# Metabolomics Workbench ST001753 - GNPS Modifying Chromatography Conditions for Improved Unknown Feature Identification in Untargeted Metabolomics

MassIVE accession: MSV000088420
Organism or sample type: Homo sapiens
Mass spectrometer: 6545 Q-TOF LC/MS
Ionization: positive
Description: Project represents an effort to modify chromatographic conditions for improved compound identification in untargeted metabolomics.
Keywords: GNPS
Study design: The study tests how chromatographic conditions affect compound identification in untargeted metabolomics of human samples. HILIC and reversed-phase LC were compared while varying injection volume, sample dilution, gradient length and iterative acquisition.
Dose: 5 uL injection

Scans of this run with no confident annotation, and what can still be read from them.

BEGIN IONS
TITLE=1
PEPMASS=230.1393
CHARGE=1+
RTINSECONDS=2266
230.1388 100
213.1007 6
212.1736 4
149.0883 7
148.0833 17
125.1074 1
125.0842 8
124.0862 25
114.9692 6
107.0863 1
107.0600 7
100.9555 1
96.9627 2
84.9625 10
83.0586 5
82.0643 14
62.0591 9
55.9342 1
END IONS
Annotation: Composition C12H16N5+; not identified further. This scan alone may not settle the call.

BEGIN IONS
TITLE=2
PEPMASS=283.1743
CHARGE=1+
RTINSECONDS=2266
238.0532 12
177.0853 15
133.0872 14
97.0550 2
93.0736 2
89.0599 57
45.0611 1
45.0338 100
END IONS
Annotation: [M+H]+ of C12H26O7; best candidate, uncertain: Hexaethylene glycol, OCCOCCOCCOCCOCCOCCO. Class: Organooxygen compounds. (p = 0.69).
Ranked candidates for C12H26O7 [M+H]+: Hexaethylene glycol, OCCOCCOCCOCCOCCOCCO: 0.69; none of these: 0.31

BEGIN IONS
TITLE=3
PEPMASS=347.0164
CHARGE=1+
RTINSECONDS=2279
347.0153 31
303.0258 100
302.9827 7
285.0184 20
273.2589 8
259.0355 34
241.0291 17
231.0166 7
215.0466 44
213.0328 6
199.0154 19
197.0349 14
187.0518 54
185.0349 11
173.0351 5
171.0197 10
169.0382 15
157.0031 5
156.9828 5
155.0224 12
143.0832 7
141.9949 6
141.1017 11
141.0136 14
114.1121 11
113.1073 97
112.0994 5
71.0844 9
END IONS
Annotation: Neutral losses: CO2 to 303.0258. Small ions: 113.1073 C6H13N2+. No formula scored well. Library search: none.

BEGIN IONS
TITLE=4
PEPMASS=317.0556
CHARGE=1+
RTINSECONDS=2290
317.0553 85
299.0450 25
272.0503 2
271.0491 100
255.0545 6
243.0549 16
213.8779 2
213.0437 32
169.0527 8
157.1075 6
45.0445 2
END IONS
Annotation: Neutral losses: H2O to 299.0450, CH2O2 to 271.0491, C2H2O3 to 243.0549. Candidate ion formulas, none certain: C10H13N4O6S+, score 0.19. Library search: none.

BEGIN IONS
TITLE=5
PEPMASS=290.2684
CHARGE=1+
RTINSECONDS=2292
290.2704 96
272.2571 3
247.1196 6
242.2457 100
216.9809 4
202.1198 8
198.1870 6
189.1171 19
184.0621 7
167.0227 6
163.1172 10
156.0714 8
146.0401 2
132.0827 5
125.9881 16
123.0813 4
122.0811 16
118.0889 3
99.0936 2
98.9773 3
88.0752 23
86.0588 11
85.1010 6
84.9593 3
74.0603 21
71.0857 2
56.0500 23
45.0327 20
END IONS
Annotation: Best ion formula, uncertain: C16H36NO3+.

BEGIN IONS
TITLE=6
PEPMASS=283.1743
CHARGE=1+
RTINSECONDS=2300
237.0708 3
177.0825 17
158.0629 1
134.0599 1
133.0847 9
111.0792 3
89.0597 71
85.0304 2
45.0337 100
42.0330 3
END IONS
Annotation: [M+H]+ of C12H26O7; best candidate, uncertain: Hexaethylene glycol, OCCOCCOCCOCCOCCOCCO. (p = 0.69).
Ranked candidates for C12H26O7 [M+H]+: Hexaethylene glycol, OCCOCCOCCOCCOCCOCCO: 0.69; none of these: 0.31

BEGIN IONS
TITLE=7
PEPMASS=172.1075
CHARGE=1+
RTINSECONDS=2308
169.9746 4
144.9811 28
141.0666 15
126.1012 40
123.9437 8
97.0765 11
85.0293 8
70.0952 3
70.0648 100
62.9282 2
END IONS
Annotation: Neutral losses: CH2O2 to 126.1012, C2H5NO2 to 97.0765. Ion C7H14N3O2+, likely [M+H]+ of C7H13N3O2; structure open. This scan alone may not settle the call. (p = 0.83).
Ranked candidates for C7H13N3O2 [M+H]+: 8-amino-[1,4]diazonane-2,5-dione, NC1CCCNC(=O)CNC1=O: 0.13; N-(2-amino-2-oxoethyl)pyrrolidine-2-carboxamide, NC(=O)CNC(=O)C1CCCN1: 0.03; none of these: 0.84

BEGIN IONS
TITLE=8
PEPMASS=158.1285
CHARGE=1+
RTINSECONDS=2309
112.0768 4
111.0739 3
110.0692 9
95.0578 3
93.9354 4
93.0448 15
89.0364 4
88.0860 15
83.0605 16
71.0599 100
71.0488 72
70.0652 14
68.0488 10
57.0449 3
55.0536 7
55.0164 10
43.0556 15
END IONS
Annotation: Ion C7H16N3O+, likely [M+H]+ of C7H15N3O; structure open. (p = 0.85)

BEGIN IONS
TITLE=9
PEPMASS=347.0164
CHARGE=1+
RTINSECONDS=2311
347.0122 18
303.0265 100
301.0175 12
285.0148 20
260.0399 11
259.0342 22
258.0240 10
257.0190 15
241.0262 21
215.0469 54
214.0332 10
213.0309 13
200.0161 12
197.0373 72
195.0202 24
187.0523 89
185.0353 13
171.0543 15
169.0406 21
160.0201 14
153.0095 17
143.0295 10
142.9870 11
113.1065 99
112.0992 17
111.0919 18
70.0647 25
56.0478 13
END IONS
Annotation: Neutral losses: CO2 to 303.0265. Small ions: 113.1065 C6H13N2+, 111.0919 C6H11N2+, 70.0647 C4H8N+. No formula scored well. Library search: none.

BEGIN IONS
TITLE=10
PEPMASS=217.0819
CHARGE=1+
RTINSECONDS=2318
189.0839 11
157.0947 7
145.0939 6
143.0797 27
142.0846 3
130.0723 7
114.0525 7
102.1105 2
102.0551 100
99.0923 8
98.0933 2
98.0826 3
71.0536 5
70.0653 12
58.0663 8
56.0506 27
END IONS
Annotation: Ion C8H13N2O5+, likely [M+H]+ of C8H12N2O5; structure open. This scan alone may not settle the call. (p = 0.72).
Ranked candidates: 2-[4-(carboxymethyl)-3-oxopiperazin-1-yl]acetic acid, O=C(O)CN1CCN(CC(=O)O)C(=O)C1 as [M+H]+: 0.24; Ethylenediaminetriacetic acid, O=C(O)CNCCN(CC(=O)O)CC(=O)O as [M+H-H2O]+: 0.15; none of these: 0.61

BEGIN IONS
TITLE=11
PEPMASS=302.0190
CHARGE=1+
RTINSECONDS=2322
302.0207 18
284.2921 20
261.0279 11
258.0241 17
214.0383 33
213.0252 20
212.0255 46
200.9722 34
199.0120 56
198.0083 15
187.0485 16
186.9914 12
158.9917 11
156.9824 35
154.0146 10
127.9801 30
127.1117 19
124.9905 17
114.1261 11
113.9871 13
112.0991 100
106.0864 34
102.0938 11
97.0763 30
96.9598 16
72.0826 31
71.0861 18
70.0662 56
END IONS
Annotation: Small ions: 97.0763 C5H9N2+, 71.0861 C5H11+. No formula scored well. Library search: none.

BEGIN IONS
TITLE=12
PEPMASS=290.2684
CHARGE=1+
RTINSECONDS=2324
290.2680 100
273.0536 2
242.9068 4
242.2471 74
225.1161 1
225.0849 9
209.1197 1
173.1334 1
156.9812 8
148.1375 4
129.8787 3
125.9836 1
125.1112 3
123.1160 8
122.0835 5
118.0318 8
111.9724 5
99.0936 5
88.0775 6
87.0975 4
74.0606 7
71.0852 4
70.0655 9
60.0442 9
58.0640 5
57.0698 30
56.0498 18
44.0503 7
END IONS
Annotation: [M+H]+ of C16H35NO3; a weak lead is N,N-bis(2-hydroxyethyl)dodecan-1-amine oxide, CCCCCCCCCCCC[N+]([O-])(CCO)CCO or something close to it. (p = 0.63).
Ranked candidates for C16H35NO3 [M+H]+: N,N-bis(2-hydroxyethyl)dodecan-1-amine oxide, CCCCCCCCCCCC[N+]([O-])(CCO)CCO: 0.63; none of these: 0.37

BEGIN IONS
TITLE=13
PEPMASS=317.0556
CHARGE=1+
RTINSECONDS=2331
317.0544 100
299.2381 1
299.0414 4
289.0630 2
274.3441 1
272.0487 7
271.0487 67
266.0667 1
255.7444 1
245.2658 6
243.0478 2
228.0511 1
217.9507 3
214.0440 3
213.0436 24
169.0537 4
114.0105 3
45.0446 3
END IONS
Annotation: Candidate ion formulas, none certain: C15H10FN2O5+, score 0.66. The first would be C15H9FN2O5 as [M+H]+. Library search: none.

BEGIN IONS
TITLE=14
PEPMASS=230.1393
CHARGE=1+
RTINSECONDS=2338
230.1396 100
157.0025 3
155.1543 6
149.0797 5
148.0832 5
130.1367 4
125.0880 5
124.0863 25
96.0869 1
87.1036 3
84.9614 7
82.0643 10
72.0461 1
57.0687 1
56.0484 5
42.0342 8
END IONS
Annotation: Composition C12H16N5+; not identified further. This scan alone may not settle the call.

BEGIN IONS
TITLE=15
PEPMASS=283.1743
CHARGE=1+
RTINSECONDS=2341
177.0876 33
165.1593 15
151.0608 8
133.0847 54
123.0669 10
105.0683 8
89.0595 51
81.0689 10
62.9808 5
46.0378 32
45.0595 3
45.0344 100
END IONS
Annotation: [M+H]+ of C12H26O7; best candidate, uncertain: Hexaethylene glycol, OCCOCCOCCOCCOCCOCCO. This scan alone may not settle the call. (p = 0.68).
Ranked candidates for C12H26O7 [M+H]+: Hexaethylene glycol, OCCOCCOCCOCCOCCOCCO: 0.68; none of these: 0.32

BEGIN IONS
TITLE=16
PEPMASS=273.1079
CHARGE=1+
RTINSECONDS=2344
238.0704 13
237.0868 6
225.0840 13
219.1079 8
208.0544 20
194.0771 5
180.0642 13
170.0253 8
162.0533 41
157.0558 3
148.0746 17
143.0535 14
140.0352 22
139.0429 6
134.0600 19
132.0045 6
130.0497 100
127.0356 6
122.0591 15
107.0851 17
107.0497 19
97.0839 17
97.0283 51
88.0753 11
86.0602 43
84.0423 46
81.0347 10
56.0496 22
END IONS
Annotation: Neutral losses: H2O + NH3 to 238.0704. Ion C11H17N2O6+, likely [M+H]+ of C11H16N2O6; structure open. Class: Carboxylic acids and derivatives. (p = 0.71)

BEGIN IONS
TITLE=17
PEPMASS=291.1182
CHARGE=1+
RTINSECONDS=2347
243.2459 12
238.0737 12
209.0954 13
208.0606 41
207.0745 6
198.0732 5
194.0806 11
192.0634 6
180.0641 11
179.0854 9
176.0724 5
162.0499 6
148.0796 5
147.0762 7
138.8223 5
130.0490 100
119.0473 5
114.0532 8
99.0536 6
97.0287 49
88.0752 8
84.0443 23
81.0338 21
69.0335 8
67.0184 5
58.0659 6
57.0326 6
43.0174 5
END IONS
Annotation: Ion C11H19N2O7+, likely [M+H]+ of C11H18N2O7; structure open. (p = 0.70).
Ranked candidates: Chrysopine, NC(=O)CCC1NCC2(OCC(O)C(O)C2O)OC1=O as [M+H]+: 0.25; NC(=O)CCC(NCC(=O)C(O)C(O)C(O)CO)C(=O)O as [M+H-H2O]+: 0.21; none of these: 0.54

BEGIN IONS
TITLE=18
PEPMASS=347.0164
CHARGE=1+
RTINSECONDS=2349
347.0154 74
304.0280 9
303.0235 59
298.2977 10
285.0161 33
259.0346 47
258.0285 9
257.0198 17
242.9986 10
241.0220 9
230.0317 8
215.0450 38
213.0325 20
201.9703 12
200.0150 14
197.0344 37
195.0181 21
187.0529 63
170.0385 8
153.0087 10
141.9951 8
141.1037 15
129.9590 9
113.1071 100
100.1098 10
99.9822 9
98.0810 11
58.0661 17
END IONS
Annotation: Small ions: 113.1071 C6H13N2+. No formula scored well. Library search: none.

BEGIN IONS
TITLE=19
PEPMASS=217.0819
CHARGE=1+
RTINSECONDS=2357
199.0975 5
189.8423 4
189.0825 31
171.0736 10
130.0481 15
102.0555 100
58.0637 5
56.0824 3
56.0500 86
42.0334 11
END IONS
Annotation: Ion C8H13N2O5+, likely [M+H]+ of C8H12N2O5; structure open. Class: Carboxylic acids and derivatives. (p = 0.79).
Ranked candidates: 2-[4-(carboxymethyl)-3-oxopiperazin-1-yl]acetic acid, O=C(O)CN1CCN(CC(=O)O)C(=O)C1 as [M+H]+: 0.29; Ethylenediaminetriacetic acid, O=C(O)CNCCN(CC(=O)O)CC(=O)O as [M+H-H2O]+: 0.18; none of these: 0.53
